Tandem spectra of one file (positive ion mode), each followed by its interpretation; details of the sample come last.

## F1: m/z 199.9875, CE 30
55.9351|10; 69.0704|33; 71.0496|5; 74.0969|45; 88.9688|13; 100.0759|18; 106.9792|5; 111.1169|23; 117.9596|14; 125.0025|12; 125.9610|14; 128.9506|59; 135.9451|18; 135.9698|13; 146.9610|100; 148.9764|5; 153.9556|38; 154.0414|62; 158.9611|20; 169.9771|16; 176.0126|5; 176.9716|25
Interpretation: Reads as iron adduct ion (FeC5H8N2O3+). Estimated probability 0.96. The spectrum may be mixed. RT 674 s.

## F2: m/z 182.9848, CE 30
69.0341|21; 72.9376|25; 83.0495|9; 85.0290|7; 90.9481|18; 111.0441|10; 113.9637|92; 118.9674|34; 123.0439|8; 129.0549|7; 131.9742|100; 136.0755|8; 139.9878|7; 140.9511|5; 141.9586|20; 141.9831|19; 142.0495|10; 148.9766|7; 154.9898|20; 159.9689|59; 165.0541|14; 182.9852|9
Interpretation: Reads as inorganic or metal-containing ion. Estimated probability 0.80. RT 674 s.

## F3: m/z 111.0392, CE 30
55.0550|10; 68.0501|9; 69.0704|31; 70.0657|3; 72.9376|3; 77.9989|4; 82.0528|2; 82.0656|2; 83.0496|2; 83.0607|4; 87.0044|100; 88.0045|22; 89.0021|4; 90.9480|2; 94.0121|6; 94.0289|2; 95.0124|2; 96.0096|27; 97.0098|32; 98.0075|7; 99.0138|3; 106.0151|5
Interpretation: Unknown. The spectrum may be mixed. RT 673 s.

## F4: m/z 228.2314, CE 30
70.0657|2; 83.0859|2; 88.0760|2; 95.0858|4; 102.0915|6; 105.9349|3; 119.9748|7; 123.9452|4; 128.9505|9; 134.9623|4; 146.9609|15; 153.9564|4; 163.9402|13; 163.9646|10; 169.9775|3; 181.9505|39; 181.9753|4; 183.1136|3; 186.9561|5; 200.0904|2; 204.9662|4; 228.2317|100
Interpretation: Reads as inorganic or metal-containing ion. This scan alone may not settle the call. Estimated probability 0.78. RT 674 s.

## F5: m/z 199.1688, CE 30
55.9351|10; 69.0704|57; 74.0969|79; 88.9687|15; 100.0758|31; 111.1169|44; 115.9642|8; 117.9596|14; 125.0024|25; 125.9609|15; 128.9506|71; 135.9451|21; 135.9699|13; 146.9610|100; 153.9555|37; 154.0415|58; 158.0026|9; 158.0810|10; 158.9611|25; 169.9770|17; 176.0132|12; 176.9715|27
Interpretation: The ion is C12H23O2+. Much of the strong signal is not assigned to this ion. The spectrum may be mixed. RT 674 s.

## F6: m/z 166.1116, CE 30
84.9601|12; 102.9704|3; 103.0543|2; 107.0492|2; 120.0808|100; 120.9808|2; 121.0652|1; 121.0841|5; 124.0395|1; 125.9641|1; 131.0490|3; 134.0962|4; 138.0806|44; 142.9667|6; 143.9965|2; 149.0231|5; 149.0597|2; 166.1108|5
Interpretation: Mass differences fit C2H4 to 138.0806. By mass alone: 120.0808 C8H10N+. Commonly read as 120.0808 (phenylalanine immonium), though other structures fit. The spectrum may be mixed. RT 674 s.

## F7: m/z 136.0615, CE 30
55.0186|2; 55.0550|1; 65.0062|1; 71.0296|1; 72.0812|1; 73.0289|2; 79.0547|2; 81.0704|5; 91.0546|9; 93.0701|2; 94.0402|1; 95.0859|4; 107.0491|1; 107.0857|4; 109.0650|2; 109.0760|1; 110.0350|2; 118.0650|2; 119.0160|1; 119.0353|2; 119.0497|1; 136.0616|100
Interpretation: Tentative composition C5H6N5+. RT 675 s.

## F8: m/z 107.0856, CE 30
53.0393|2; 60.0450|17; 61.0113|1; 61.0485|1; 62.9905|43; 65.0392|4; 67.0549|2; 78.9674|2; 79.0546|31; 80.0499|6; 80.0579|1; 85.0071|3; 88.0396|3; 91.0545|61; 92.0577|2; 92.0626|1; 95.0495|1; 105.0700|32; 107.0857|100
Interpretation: The ion is C8H11+. RT 673 s.

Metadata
Sample origin: Mus musculus
Acquired on: Thermo Q Exactive Orbitrap
Time: day 21 after surgery
Treatment: unilateral ischemia-reperfusion (UIR)
Material: kidney
Strain: C57BL/6
Method: positive mode
This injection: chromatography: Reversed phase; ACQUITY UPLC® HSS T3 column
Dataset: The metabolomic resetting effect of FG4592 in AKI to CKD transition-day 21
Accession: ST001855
